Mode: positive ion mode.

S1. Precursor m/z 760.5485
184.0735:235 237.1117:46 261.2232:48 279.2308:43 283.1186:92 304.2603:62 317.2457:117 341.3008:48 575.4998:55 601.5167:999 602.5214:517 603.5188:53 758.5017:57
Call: Ion C41H79NO9P+, likely [M+H]+ of C41H78NO9P; structure open. Confidence 0.77. RT = 9.6 min.
Fragment ions: m/z 601.5167 C39H69O4+ loss of C2H10NO5P; m/z 317.2457 C21H33O2+; m/z 283.1186 C14H19O6+; m/z 279.2308 C18H31O2+; m/z 237.1117 C13H17O4+; m/z 184.0735 C5H15NO4P+

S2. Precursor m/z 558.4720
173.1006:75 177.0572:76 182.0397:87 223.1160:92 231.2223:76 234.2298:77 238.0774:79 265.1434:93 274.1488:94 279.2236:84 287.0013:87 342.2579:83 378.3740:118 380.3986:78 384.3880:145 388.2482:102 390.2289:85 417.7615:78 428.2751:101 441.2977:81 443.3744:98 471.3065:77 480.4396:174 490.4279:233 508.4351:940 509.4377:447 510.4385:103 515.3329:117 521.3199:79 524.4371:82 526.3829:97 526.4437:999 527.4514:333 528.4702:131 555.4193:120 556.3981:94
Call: Ion formula probably C32H64NO6+. Confidence 0.54. RT = 9.7 min.
Fragment ions: m/z 526.4437 C31H60NO5+ loss of CH4O; m/z 508.4351 C31H58NO4+ loss of CH6O2; m/z 480.4396 C30H58NO3+ loss of C2H6O3; m/z 443.3744 C26H51O5+ loss of C6H13NO; m/z 378.3740 C25H48NO+ loss of C7H16O5; m/z 265.1434 C15H21O4+

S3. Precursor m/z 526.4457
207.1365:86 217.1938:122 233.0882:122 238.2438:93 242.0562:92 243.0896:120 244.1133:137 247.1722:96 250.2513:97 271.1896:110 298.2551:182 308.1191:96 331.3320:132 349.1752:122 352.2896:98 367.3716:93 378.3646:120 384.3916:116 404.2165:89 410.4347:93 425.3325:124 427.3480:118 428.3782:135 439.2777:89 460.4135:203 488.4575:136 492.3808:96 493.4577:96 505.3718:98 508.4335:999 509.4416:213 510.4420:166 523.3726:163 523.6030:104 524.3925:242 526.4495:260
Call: Ion formula probably C31H60NO5+. RT = 9.8 min

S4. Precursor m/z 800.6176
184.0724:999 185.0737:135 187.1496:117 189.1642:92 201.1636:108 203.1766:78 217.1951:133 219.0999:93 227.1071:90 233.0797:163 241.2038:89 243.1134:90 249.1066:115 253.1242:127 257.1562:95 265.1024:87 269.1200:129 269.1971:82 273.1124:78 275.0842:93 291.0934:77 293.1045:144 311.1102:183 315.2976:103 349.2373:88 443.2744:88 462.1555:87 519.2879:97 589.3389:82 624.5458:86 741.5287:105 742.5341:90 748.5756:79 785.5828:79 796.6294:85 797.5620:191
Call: Ion formula probably C45H87NO8P+. Confidence 0.66. RT = 10.0 min.
Fragment ions: m/z 742.5341 C41H77NO8P+ loss of C4H10; m/z 624.5458 C38H75NO3P+ loss of C7H12O5; m/z 443.2744 C20H44O8P+; m/z 349.2373 C21H33O4+; m/z 273.1124 C16H17O4+; m/z 243.1134 C12H20O3P+; m/z 233.0797 C13H13O4+; m/z 227.1071 C15H15O2+; m/z 217.1951 C16H25+; m/z 201.1636 C15H21+; m/z 189.1642 C14H21+; m/z 184.0724 C5H15NO4P+

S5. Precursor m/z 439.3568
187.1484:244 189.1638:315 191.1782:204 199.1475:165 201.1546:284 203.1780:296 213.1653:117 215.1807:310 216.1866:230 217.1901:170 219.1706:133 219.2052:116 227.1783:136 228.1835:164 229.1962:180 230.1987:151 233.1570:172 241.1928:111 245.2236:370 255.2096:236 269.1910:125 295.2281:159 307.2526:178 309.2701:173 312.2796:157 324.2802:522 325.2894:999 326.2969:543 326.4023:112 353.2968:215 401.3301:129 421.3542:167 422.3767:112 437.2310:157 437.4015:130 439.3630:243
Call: The ion is C30H47O2+. RT = 10.1 min

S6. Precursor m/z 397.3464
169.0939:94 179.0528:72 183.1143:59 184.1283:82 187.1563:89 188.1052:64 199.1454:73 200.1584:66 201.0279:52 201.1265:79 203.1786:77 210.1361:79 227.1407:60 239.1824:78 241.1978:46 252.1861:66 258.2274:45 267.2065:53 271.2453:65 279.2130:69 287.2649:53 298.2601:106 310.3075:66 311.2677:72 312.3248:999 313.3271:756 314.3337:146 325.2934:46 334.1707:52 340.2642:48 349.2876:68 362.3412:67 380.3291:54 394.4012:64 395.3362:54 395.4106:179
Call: Ion formula probably C28H45O+. A better scan would help confirm this. Much of the strong signal is not assigned to this ion. RT = 10.2 min

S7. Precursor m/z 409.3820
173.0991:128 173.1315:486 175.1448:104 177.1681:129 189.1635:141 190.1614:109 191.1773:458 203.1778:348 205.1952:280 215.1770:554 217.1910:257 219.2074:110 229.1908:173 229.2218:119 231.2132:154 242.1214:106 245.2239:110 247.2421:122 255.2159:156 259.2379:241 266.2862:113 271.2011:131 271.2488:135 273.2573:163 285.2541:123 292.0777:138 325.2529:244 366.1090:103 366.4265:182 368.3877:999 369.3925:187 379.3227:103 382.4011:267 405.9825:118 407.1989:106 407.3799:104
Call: Ion formula probably C30H49+. Much of the strong signal is not assigned to this ion. RT = 10.4 min

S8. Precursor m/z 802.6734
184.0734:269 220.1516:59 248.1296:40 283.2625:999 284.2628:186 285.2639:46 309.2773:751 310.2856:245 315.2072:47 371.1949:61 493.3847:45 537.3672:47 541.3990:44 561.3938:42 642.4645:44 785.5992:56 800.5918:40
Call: Ion formula probably C46H92NO9+. Confidence 0.71. RT = 10.4 min.
Fragment ions: m/z 309.2773 C20H37O2+; m/z 283.2625 C18H35O2+; m/z 184.0734 C9H12O4+•
Chance of each structure for C46H88O9 [M+NH4]+: CCCCCCCCC=CCCCCCCCC(=O)OCCOCCOCCOCCOCCOCCOC(=O)CCCCCCCCCCCCCCC (in silico): 0.19; something else: 0.81

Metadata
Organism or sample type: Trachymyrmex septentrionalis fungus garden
Mass spectrometer: maXis
Material: fungus garden
Method: C18 reversed phase, ESI, maXis Q-TOF
Extract: dichloromethane/methanol
Dataset: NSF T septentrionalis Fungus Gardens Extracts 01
